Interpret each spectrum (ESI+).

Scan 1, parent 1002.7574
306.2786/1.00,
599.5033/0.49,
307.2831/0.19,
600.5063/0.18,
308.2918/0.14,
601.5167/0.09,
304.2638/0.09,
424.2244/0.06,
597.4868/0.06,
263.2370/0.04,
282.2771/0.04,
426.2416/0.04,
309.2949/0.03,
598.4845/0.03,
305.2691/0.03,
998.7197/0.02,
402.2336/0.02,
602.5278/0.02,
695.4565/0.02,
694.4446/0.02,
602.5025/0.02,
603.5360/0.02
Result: C59H105NO9P+; most likely C59H104NO9P as [M+H]+. No structure assigned. Likely class: Glycerophospholipids. RT 9.1 min.
Peak formulas, by exact mass: m/z 601.5167 C39H69O4+ | m/z 599.5033 C39H67O4+ | m/z 424.2244 C22H35NO5P+ | m/z 306.2786 C20H36NO+ | m/z 304.2638 C20H34NO+
Structure candidates for C59H104NO9P [M+H]+, most likely first: CCCCCC=CCC=CCCCCCCCC(=O)NCCOP(=O)(O)OCC(COC(=O)CCCCCCCC=CCC=CCCCCC)OC(=O)CCCCCCCC=CCC=CCCCCC (0.30) | CCCC=CCC=CCCCCCCCC(=O)OCC(COP(=O)(O)OCCNC(=O)CCCCCCCC=CCC=CCCCCC)OC(=O)CCCCCCCCCC=CCC=CCCCCC (0.06) | other (0.64)

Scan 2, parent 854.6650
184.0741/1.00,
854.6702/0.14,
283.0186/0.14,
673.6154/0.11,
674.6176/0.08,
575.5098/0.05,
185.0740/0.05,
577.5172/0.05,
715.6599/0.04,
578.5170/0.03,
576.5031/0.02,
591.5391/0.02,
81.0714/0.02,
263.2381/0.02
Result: Ion formula probably C49H93NO8P+. RT 9.5 min.
Peak formulas, by exact mass: m/z 854.6702 C49H93NO8P+ (precursor) | m/z 715.6599 C47H87O4+ (loss of C2H6NO4P) | m/z 673.6154 C44H81O4+ (loss of C5H12NO4P) | m/z 577.5172 C37H69O4+ | m/z 184.0741 C5H15NO4P+

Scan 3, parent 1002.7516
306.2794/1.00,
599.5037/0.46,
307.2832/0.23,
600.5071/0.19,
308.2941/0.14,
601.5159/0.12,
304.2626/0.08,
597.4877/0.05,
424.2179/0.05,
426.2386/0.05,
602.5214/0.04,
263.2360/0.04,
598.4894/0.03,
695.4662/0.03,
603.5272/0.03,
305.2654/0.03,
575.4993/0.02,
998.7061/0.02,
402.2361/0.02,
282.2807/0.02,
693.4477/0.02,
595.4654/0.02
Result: C59H105NO9P+; most likely C59H104NO9P as [M+H]+. No structure assigned. Likely class: Glycerophospholipids. RT 9.8 min.
Peak formulas, by exact mass: m/z 599.5037 C39H67O4+ | m/z 308.2941 C20H38NO+ | m/z 306.2794 C20H36NO+ | m/z 304.2626 C20H34NO+
Structure candidates for C59H104NO9P [M+H]+, most likely first: CCCCCC=CCC=CCCCCCCCC(=O)NCCOP(=O)(O)OCC(COC(=O)CCCCCCCC=CCC=CCCCCC)OC(=O)CCCCCCCC=CCC=CCCCCC (0.30) | CCCC=CCC=CCCCCCCCC(=O)OCC(COP(=O)(O)OCCNC(=O)CCCCCCCC=CCC=CCCCCC)OC(=O)CCCCCCCCCC=CCC=CCCCCC (0.06) | other (0.64)

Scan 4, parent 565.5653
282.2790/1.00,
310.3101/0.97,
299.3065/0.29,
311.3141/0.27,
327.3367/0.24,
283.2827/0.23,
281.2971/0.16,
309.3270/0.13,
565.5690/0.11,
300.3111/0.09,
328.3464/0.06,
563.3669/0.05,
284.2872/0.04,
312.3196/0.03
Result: Likely N-[2-(hexadecanoylamino)ethyl]octadecanamide, CCCCCCCCCCCCCCCCCC(=O)NCCNC(=O)CCCCCCCCCCCCCCC or a close isomer (C36H72N2O2, [M+H]+). Likely class: Fatty Acyls. RT 10.1 min.
Peak formulas, by exact mass: m/z 565.5690 C36H73N2O2+ (precursor) | m/z 327.3367 C20H43N2O+ | m/z 310.3101 C20H40NO+ | m/z 309.3270 C20H41N2+ | m/z 299.3065 C18H39N2O+ | m/z 282.2790 C18H36NO+
Structure candidates for C36H72N2O2 [M+H]+, most likely first: N-[2-(hexadecanoylamino)ethyl]octadecanamide, CCCCCCCCCCCCCCCCCC(=O)NCCNC(=O)CCCCCCCCCCCCCCC (0.73) | other (0.27)

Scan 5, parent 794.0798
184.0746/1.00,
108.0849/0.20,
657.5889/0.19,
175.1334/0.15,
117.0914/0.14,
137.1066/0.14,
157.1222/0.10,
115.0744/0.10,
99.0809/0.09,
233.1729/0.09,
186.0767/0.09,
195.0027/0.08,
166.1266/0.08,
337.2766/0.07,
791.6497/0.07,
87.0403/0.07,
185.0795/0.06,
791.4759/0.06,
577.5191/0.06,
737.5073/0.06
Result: Fragments with one fitting formula: 157.1222 C9H17O2+, 117.0914 C6H13O2+, 99.0809 C6H11O+. RT 10.3 min.

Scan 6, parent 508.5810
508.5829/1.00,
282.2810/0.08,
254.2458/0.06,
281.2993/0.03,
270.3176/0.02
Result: Ion formula probably C35H74N+. This scan alone may not settle the call. RT 11.2 min.

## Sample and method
MS platform: maXis
Study design: Global FoodOmics survey of grain, nut, seed and legume foods, each extracted with ethanol and profiled by untargeted LC-MS/MS. The runs compare food types; no intervention is applied.
Sample metadata: run type: blank; method: C18 RP-UHPLC, positive mode, maXis Impact
Dataset: GFOP - Food - Plate11 grain nut
MassIVE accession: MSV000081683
